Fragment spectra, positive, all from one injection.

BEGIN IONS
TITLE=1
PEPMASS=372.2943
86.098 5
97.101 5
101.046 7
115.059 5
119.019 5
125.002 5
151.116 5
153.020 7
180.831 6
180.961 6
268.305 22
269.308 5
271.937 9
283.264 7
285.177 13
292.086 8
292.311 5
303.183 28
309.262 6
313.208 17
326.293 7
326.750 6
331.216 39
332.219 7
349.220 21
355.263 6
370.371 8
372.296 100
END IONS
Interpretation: Tentative composition C21H42NO2S+. The call may need more than this one scan. RT 6.9 min.

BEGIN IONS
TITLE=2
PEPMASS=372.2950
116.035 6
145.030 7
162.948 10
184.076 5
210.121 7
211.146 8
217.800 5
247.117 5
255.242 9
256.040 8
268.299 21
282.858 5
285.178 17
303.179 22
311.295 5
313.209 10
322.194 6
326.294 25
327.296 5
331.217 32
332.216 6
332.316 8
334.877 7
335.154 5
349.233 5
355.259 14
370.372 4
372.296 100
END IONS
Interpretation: Fragments with one fitting formula: 116.035 C4H6NO3+. RT 6.9 min.

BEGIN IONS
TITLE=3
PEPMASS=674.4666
149.063 18
163.114 25
184.073 9
205.126 9
219.177 22
220.177 15
267.124 78 C14H19O5+
268.132 9
323.187 100 C18H27O5+
324.188 15
379.237 11
379.266 12 C26H35O2+
415.181 28
416.188 10
433.194 13
471.247 10
472.241 10
489.255 18
527.310 21
528.314 11 C31H44O7+•
529.309 9
545.310 52 C31H45O8+ loss of C8H19N
546.321 42 C31H46O8+•
601.376 23 C35H53O8+ loss of C4H11N
602.377 12
671.417 35
672.421 9
674.463 47 precursor
END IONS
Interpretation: [M+NH4]+ of C39H60O8; a weak lead is CC(C)(C)c1cc(CCC(=O)OCC(CO)(CO)COC(=O)CCc2cc(C(C)(C)C)c(O)c(C(C)(C)C)c2)cc(C(C)(C)C)c1O or something close to it. Class: Benzene and substituted derivatives. RT 7.0 min.
Chance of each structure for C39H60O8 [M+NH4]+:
- 47% CC(C)(C)c1cc(CCC(=O)OCC(CO)(CO)COC(=O)CCc2cc(C(C)(C)C)c(O)c(C(C)(C)C)c2)cc(C(C)(C)C)c1O
- 53% not listed

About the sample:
Source: Mus musculus
Mass spectrometer: maXis
Material: fetal brain
Treatment: poly I:C, no Streptococcus
Data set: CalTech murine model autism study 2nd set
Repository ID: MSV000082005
